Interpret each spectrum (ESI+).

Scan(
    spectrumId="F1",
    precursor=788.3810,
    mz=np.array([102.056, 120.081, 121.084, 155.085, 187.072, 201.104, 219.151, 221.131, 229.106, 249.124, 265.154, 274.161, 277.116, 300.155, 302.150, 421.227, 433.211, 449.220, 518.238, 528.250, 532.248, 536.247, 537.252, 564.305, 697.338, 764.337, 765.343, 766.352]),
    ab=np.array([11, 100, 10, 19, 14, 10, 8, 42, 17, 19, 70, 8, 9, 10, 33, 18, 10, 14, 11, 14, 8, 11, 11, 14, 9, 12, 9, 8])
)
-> Fragments with one fitting formula: 120.081 C8H10N+, 102.056 C4H8NO2+. Commonly read as 120.081 (phenylalanine immonium), though other structures fit. It comes off at 5.4 min.

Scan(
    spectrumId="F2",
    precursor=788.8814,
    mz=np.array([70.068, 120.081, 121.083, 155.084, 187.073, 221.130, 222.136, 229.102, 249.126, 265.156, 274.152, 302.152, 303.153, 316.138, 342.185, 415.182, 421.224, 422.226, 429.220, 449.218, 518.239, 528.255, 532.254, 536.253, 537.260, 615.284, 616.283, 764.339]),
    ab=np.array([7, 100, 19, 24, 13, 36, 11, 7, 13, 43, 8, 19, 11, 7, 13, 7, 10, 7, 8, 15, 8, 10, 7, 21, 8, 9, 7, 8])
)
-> Fragments with one fitting formula: 120.081 C8H10N+. Commonly read as 120.081 (phenylalanine immonium), though other structures fit. It comes off at 5.5 min.

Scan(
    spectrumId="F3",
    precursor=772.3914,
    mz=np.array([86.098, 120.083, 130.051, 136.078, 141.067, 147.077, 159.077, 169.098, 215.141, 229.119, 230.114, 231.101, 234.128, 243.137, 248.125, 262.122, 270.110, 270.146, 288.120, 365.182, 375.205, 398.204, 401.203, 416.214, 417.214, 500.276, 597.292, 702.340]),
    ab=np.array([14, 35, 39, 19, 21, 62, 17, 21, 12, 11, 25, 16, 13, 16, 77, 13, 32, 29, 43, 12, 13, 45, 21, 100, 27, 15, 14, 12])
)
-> Fragments with one fitting formula: 159.077 C6H11N2O3+, 147.077 C5H11N2O3+, 130.051 C5H8NO3+. It comes off at 5.5 min.

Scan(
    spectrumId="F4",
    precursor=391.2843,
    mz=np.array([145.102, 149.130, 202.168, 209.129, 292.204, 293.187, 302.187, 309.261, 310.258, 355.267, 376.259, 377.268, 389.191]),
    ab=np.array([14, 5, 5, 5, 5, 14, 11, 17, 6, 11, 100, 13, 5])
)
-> Best ion formula, uncertain: C24H39O4+. A better scan would help confirm this. It comes off at 6.2 min.

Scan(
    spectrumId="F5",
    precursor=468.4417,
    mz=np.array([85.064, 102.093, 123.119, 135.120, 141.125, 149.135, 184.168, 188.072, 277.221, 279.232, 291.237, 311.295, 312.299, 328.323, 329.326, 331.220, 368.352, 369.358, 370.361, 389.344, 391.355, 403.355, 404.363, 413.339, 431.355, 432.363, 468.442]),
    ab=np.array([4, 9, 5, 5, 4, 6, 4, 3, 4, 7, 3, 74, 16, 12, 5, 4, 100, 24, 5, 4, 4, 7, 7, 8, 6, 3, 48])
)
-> Best ion formula, uncertain: C29H58NO3+. A better scan would help confirm this. (p = 0.78). It comes off at 8.3 min.
Peak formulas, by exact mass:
- 468.442: C29H58NO3+ (precursor)
- 368.352: C23H46NO2+
- 328.323: C20H42NO2+
- 311.295: C20H39O2+

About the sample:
Sample origin: Homo sapiens
Mass spectrometer: maXis
This injection: material: blood plasma; clinical group: HIV-, Never MDD
Project: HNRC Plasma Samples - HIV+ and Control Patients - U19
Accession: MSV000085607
